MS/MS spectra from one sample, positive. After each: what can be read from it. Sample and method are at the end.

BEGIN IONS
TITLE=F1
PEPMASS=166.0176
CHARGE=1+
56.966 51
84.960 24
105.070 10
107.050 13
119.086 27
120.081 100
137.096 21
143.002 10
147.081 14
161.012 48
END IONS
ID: Reads as calcium adduct ion (CaC6H8NO2+). Confidence 0.61. RT = 2.7 min

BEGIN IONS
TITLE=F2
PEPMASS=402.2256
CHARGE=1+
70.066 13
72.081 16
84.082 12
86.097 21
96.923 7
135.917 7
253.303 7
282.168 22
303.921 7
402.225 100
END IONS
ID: Tentative composition C21H33NNaO5+. Another ion of the same compound would help confirm this. Confidence 0.71. RT = 2.9 min.
Peaks:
- 402.225 = C21H33NNaO5+ (precursor)
- 282.168 = C13H25NNaO4+
- 86.097 = C5H12N+
- 84.082 = C5H10N+
- 72.081 = C4H10N+
- 70.066 = C4H8N+

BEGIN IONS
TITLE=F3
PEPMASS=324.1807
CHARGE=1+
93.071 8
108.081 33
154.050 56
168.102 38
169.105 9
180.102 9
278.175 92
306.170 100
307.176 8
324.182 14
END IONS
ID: Likely formula C17H25NO5 ([M+H]+, ion C17H26NO5+). Confidence 0.82. RT = 3.4 min.
Peaks:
- 324.182 = C17H26NO5+ (precursor)
- 306.170 = C17H24NO4+ loss of H2O
- 278.175 = C16H24NO3+ loss of CH2O2
- 180.102 = C10H14NO2+
- 168.102 = C9H14NO2+
- 154.050 = C7H8NO3+
- 108.081 = C7H10N+
- 93.071 = C7H9+

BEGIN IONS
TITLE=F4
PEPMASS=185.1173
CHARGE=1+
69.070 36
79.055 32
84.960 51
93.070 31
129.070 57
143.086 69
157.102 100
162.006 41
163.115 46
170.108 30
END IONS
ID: Composition C10H17O3+; not identified further. This scan alone may not settle the call. RT = 3.7 min

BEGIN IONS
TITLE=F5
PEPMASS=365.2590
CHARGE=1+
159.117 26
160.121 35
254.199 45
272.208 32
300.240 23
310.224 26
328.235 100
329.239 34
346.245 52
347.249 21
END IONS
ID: Low-mass fragments fit 159.117 C12H15+. No formula scored well. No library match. RT = 4.2 min

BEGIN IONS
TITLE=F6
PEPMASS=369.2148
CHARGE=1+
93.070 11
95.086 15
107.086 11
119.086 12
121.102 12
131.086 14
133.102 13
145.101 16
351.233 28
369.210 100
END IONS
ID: Low-mass fragments fit 145.101 C11H13+, 133.102 C10H13+, 131.086 C10H11+, 121.102 C9H13+, 119.086 C9H11+, 107.086 C8H11+, 95.086 C7H11+, 93.070 C7H9+. No formula scored well. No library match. RT = 5.0 min

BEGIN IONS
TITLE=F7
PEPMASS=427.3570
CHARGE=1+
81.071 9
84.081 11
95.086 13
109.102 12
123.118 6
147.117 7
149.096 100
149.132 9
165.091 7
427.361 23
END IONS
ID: Low-mass fragments fit 165.091 C10H13O2+, 149.096 C10H13O+, 147.117 C11H15+, 109.102 C8H13+, 95.086 C7H11+, 84.081 C5H10N+, 81.071 C6H9+. No formula scored well. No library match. RT = 7.0 min

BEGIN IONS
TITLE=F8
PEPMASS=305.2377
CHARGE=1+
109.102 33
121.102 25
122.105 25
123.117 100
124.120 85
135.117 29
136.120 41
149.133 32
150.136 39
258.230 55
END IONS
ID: No formula scored well. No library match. RT = 7.5 min

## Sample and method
Sample origin: Rattus norvegicus
MS platform: Q Exactive
Study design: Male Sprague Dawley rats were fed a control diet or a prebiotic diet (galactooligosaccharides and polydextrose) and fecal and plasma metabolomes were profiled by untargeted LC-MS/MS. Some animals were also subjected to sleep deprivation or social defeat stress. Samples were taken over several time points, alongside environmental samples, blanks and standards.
Time: time point 2
Latitude and longitude as deposited: 42.06 N, 87.67 W
Strain: Sprague Dawley
Method: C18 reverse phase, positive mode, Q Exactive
Extract: methanol-water methanol-water (1:1)
Treatment: control diet
Material: feces
Dataset: ONR Primary - Stool and Plasma
